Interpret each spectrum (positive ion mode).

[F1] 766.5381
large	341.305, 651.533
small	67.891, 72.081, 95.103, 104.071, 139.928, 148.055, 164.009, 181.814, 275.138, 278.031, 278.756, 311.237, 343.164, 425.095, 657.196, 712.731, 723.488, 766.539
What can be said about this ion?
The ion is C43H77NO8P+. Elutes at 15.3 min.

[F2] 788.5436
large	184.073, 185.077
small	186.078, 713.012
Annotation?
Likely the lipid PS 36:2 (C42H78NO10P, [M+H]+). (p = 0.83). Elutes at 15.3 min.
Peak formulas, by exact mass: 184.073 C5H15NO4P+

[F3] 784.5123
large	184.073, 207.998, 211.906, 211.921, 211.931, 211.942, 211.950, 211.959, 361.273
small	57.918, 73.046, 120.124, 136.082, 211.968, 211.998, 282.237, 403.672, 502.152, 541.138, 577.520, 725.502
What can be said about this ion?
Ion formula probably C42H75NO10P+. (p = 0.51). Elutes at 15.3 min.
Peak formulas, by exact mass: 184.073 C5H15NO4P+; 361.273 C23H37O3+; 577.520 C37H69O4+

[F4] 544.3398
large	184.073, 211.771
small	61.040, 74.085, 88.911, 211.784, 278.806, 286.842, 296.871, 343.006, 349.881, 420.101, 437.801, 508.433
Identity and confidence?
Ion formula probably C28H51NO7P+. This scan alone may not settle the call. Some main peaks are unassigned, so the spectrum may be mixed. Elutes at 15.3 min.

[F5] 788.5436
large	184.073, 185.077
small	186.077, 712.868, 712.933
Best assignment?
C42H79NO10P+; most likely C42H78NO10P as [M+H]+. No structure assigned. This scan alone may not settle the call. (p = 0.75). Elutes at 15.3 min.
Peak formulas, by exact mass: 184.073 C5H15NO4P+

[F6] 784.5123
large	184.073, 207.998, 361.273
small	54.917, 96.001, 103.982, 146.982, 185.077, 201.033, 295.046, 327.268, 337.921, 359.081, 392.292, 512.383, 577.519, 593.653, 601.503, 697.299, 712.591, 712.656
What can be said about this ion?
C42H75NO10P+; most likely C42H74NO10P as [M+H]+. No structure assigned. (p = 0.88). Elutes at 15.3 min.
Peak formulas, by exact mass: 184.073 C5H15NO4P+; 361.273 C23H37O3+; 392.292 C20H43NO4P+; 577.519 C37H69O4+

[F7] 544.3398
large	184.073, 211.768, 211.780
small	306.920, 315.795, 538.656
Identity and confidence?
Ion formula probably C28H51NO7P+. This scan alone may not settle the call. Some main peaks are unassigned, so the spectrum may be mixed. Elutes at 15.4 min.

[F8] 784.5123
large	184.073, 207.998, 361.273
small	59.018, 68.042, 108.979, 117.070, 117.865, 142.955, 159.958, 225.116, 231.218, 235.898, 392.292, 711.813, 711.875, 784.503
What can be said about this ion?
C42H75NO10P+; most likely C42H74NO10P as [M+H]+. No structure assigned. Likely class: Glycerophospholipids. (p = 0.88). Elutes at 15.4 min.
Peak formulas, by exact mass: 184.073 C5H15NO4P+; 361.273 C23H37O3+

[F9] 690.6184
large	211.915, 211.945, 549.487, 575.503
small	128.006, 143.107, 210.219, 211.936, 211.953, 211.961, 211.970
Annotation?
Likely inorganic or metal-containing ion. This scan alone may not settle the call. (p = 0.78). Elutes at 15.4 min.

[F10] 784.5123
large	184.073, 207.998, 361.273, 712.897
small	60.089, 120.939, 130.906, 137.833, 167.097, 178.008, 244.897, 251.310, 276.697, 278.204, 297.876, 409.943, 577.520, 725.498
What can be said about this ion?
C42H75NO10P+; most likely C42H74NO10P as [M+H]+. No structure assigned. Likely class: Glycerophospholipids. (p = 0.87). Elutes at 15.4 min.
Peak formulas, by exact mass: 184.073 C5H15NO4P+; 361.273 C23H37O3+; 577.520 C37H69O4+

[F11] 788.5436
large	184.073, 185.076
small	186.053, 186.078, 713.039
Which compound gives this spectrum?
Likely the lipid PS 36:2 (C42H78NO10P, [M+H]+). (p = 0.88). Elutes at 15.5 min.
Peak formulas, by exact mass: 184.073 C5H15NO4P+

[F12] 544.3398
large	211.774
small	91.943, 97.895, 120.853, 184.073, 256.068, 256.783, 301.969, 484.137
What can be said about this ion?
Ion formula probably C28H51NO7P+. Some main peaks are unassigned, so the spectrum may be mixed. Elutes at 15.6 min.

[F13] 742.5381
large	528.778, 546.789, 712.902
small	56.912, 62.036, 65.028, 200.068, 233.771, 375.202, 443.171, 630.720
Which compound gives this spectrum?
Ion formula probably C41H77NO8P+. This spectrum alone may not be enough to confirm it. Some main peaks are unassigned, so the spectrum may be mixed. Elutes at 15.7 min.

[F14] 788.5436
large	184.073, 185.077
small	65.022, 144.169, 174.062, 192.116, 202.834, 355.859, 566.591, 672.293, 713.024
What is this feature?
Likely the lipid PS 36:2 (C42H78NO10P, [M+H]+). (p = 0.85). Elutes at 15.7 min.
Peak formulas, by exact mass: 184.073 C5H15NO4P+

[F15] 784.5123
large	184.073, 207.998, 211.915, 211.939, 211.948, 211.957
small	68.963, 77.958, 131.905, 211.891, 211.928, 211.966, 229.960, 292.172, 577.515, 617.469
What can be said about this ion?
Ion formula probably C42H75NO10P+. This spectrum alone may not be enough to confirm it. Some main peaks are unassigned, so the spectrum may be mixed. Elutes at 15.7 min.

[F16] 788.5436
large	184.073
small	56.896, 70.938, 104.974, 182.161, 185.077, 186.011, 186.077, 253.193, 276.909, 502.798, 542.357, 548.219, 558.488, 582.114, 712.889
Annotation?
C42H79NO10P+; most likely C42H78NO10P as [M+H]+. No structure assigned. Likely class: Glycerophospholipids. This scan alone may not settle the call. (p = 0.70). Elutes at 15.7 min.
Peak formulas, by exact mass: 184.073 C5H15NO4P+

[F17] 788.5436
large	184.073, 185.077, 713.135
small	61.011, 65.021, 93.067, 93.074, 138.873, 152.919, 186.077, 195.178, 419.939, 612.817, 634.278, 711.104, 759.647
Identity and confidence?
C42H79NO10P+; most likely C42H78NO10P as [M+H]+. No structure assigned. This scan alone may not settle the call. (p = 0.70). Elutes at 15.8 min.
Peak formulas, by exact mass: 184.073 C5H15NO4P+

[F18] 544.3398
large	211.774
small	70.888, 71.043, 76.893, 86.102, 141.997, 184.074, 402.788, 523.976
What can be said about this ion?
Ion formula probably C28H51NO7P+. Some main peaks are unassigned, so the spectrum may be mixed. Elutes at 15.8 min.

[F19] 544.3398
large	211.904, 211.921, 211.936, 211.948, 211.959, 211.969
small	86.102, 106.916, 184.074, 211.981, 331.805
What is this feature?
Ion formula probably C28H51NO7P+. This scan alone may not settle the call. Some main peaks are unassigned, so the spectrum may be mixed. Elutes at 15.9 min.

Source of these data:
Organism: Saccharomyces cerevisiae
MS platform: Q Exactive
Method: LC-MS PRM, Q Exactive HF, C18 reverse phase
Material: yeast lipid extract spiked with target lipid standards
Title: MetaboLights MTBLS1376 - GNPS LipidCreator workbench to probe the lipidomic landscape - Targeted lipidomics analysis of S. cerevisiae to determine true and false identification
Keywords: GNPS Metabolomics MetaboLights
MassIVE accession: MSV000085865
